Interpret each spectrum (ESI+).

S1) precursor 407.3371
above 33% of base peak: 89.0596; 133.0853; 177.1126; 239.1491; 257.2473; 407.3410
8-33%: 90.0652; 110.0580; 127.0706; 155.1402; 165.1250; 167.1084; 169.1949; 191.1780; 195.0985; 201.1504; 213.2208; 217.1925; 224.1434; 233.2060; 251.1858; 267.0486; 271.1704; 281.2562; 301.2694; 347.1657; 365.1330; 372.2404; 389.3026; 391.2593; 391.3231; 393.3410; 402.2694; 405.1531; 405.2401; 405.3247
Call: By mass alone: 169.1949 C12H25+, 89.0596 C4H9O2+. Formula candidates: C22H47O6+ 0.20. Retention time: 6.2 min.

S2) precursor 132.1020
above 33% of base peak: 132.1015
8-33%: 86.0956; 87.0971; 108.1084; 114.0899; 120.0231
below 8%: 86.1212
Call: Mass differences fit CH2O2 to 86.0956. The ion is C6H14NO2+. This scan alone may not settle the call. Retention time: 7.6 min.

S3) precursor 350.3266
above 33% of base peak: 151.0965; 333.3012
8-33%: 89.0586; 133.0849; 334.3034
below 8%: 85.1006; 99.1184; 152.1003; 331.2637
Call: Tentative composition C19H44NO4+. This scan alone may not settle the call. Retention time: 7.0 min.
Ranked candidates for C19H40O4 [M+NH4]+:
2-[2-(2-tridecoxyethoxy)ethoxy]ethanol, CCCCCCCCCCCCCOCCOCCOCCO 0.34
something else 0.66

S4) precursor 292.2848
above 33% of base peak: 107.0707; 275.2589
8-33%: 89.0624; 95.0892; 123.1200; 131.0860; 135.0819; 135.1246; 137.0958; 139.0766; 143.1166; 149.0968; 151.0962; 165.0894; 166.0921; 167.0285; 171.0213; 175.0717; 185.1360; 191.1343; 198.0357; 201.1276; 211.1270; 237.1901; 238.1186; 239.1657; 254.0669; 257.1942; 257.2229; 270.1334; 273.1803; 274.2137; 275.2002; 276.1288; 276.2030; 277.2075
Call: Mass differences fit NH3 to 275.2589. Fragments: 275.2589 C16H35O3+, 107.0707 C4H11O3+. Tentative composition C16H38NO3+. Much of the strong signal is not assigned to this ion. Retention time: 6.0 min.

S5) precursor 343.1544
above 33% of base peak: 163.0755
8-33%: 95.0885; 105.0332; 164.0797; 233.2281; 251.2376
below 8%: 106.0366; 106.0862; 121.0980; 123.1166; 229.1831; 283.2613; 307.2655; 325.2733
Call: Assigned ions: 163.0755 C10H11O2+, 105.0332 C7H5O+. Tentatively Di(propylene glycol) dibenzoate, CC(COCC(C)OC(=O)c1ccccc1)OC(=O)c1ccccc1 (C20H22O5, [M+H]+). Retention time: 7.1 min.
Ranked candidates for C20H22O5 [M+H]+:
Di(propylene glycol) dibenzoate, CC(COCC(C)OC(=O)c1ccccc1)OC(=O)c1ccccc1 0.54
2-(2-benzoyloxypropoxy)propyl benzoate, CC(COC(=O)c1ccccc1)OCC(C)OC(=O)c1ccccc1 0.07
3-(3-benzoyloxypropoxy)propyl benzoate, O=C(OCCCOCCCOC(=O)c1ccccc1)c1ccccc1 0.06
something else 0.33

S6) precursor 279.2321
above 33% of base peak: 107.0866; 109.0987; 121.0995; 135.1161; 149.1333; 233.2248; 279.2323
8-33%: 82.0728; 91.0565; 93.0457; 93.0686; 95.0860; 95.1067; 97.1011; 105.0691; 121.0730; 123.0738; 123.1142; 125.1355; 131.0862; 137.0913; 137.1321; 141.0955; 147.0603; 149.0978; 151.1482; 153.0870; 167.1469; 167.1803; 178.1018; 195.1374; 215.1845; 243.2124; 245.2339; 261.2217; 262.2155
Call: Mass differences fit H2O to 261.2217, CH2O2 to 233.2248. Fragment formulas: 149.1333 C11H17+, 135.1161 C10H15+, 107.0866 C8H11+. The ion is C18H31O2+. Much of the strong signal is not assigned to this ion. Retention time: 6.6 min.

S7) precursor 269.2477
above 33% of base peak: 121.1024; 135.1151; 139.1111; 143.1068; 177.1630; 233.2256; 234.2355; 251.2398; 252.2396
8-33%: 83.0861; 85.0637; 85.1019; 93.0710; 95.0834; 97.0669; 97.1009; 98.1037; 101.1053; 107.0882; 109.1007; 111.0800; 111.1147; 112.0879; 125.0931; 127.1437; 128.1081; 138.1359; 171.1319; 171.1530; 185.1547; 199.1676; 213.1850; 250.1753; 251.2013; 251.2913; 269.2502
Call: Mass differences fit 2 H2O to 233.2256, C4H8 to 213.1850. Assigned ions: 233.2256 C17H29+, 143.1068 C8H15O2+, 139.1111 C9H15O+, 111.0800 C7H11O+, 97.1009 C7H13+, 83.0861 C6H11+. The ion is C17H33O2+. Retention time: 7.6 min.

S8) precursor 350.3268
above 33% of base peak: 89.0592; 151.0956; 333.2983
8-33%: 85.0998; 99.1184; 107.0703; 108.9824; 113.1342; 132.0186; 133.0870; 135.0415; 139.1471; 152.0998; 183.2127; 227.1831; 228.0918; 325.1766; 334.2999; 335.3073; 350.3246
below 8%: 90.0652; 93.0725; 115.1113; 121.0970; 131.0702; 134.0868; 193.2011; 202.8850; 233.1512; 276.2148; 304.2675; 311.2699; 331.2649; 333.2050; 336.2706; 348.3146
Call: Mass differences fit NH3 to 333.2983. Fragment formulas: 333.2983 C19H41O4+, 151.0956 C6H15O4+, 107.0703 C4H11O3+. [M+NH4]+ of C19H40O4; a weak lead is 2-[2-(2-tridecoxyethoxy)ethoxy]ethanol, CCCCCCCCCCCCCOCCOCCOCCO or something close to it. Likely class: Organooxygen compounds. Retention time: 7.2 min.
Ranked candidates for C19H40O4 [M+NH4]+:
2-[2-(2-tridecoxyethoxy)ethoxy]ethanol, CCCCCCCCCCCCCOCCOCCOCCO 0.51
2-[2-(2-tridecan-2-yloxyethoxy)ethoxy]ethanol, CCCCCCCCCCCC(C)OCCOCCOCCO 0.03
something else 0.46

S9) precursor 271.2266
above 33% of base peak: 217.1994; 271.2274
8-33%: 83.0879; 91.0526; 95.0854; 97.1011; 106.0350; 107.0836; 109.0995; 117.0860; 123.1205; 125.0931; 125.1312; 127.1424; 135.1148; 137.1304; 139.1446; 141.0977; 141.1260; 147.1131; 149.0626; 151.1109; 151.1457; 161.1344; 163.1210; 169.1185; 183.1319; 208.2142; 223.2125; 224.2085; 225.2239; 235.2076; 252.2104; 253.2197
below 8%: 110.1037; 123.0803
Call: The ion is C16H31O3+. This scan alone may not settle the call. Retention time: 5.9 min.

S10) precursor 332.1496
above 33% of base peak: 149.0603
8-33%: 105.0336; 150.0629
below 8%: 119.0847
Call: Tentative composition C18H22NO5+. Another ion of the same compound would help confirm this. Retention time: 6.3 min.

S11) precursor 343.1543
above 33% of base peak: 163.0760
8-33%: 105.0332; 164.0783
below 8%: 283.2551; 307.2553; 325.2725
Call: [M+H]+ of C20H22O5; a weak lead is Di(propylene glycol) dibenzoate, CC(COCC(C)OC(=O)c1ccccc1)OC(=O)c1ccccc1 or something close to it. This scan alone may not settle the call. Retention time: 7.1 min.
Ranked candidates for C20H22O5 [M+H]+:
Di(propylene glycol) dibenzoate, CC(COCC(C)OC(=O)c1ccccc1)OC(=O)c1ccccc1 0.39
3-(3-benzoyloxypropoxy)propyl benzoate, O=C(OCCCOCCCOC(=O)c1ccccc1)c1ccccc1 0.06
2-(2-benzoyloxypropoxy)propyl benzoate, CC(COC(=O)c1ccccc1)OCC(C)OC(=O)c1ccccc1 0.05
something else 0.50

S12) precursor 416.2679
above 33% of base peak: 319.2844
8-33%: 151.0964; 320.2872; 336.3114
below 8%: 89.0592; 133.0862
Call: Mass differences fit SO3 to 336.3114. Assigned ions: 319.2844 C18H39O4+, 151.0964 C6H15O4+. [M+NH4]+ of C18H38O7S; a weak lead is 2-[2-(2-dodecoxyethoxy)ethoxy]ethyl hydrogen sulfate, CCCCCCCCCCCCOCCOCCOCCOS(=O)(=O)O or something close to it. Retention time: 6.0 min.
Ranked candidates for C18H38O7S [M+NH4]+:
2-[2-(2-dodecoxyethoxy)ethoxy]ethyl hydrogen sulfate, CCCCCCCCCCCCOCCOCCOCCOS(=O)(=O)O 0.62
something else 0.38

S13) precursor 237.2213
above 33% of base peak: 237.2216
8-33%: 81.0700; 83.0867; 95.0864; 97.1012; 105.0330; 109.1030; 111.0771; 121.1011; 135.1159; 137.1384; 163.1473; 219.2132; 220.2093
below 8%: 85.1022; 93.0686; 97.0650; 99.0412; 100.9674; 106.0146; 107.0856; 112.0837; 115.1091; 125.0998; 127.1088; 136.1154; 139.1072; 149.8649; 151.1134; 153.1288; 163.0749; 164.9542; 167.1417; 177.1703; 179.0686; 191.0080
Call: Fragment formulas: 121.1011 C9H13+, 97.1012 C7H13+, 95.0864 C7H11+. The ion is C16H29O+. Retention time: 7.3 min.

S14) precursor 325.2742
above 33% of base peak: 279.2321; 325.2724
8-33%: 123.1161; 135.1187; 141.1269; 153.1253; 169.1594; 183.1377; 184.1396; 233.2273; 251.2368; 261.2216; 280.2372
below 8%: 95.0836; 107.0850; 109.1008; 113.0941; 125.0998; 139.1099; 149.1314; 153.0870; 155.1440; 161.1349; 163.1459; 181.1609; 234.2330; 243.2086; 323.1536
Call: Mass differences fit C2H6O to 279.2321. Fragments: 279.2321 C18H31O2+, 251.2368 C17H31O+. A weak lead: FA 18:2;O ethyl ester, C20H36O3, [M+H]+. Retention time: 7.6 min.

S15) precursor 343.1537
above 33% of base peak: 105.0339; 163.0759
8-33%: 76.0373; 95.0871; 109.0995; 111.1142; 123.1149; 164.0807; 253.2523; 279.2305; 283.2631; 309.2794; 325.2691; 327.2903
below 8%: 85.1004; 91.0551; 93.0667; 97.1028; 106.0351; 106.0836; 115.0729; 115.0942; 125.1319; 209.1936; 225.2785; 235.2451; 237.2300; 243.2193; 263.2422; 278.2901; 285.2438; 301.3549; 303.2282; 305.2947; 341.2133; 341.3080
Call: Fragment formulas: 163.0759 C10H11O2+, 105.0339 C7H5O+, 91.0551 C7H7+, 85.1004 C6H13+. [M+H]+ of C20H22O5; probably Di(propylene glycol) dibenzoate, CC(COCC(C)OC(=O)c1ccccc1)OC(=O)c1ccccc1 or a near isomer. Retention time: 7.5 min.
Ranked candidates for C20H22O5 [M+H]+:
Di(propylene glycol) dibenzoate, CC(COCC(C)OC(=O)c1ccccc1)OC(=O)c1ccccc1 0.43
2-(2-benzoyloxypropoxy)propyl benzoate, CC(COC(=O)c1ccccc1)OCC(C)OC(=O)c1ccccc1 0.05
3-(3-benzoyloxypropoxy)propyl benzoate, O=C(OCCCOCCCOC(=O)c1ccccc1)c1ccccc1 0.05
something else 0.47

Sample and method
Sample origin: Homo sapiens
Acquired on: maXis
Preparation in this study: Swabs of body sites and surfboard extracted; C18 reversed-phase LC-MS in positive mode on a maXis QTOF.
Material: skin swab: Naval
Method: C18 reversed phase, positive mode, maXis
Study: Surferbiome Ireland
MassIVE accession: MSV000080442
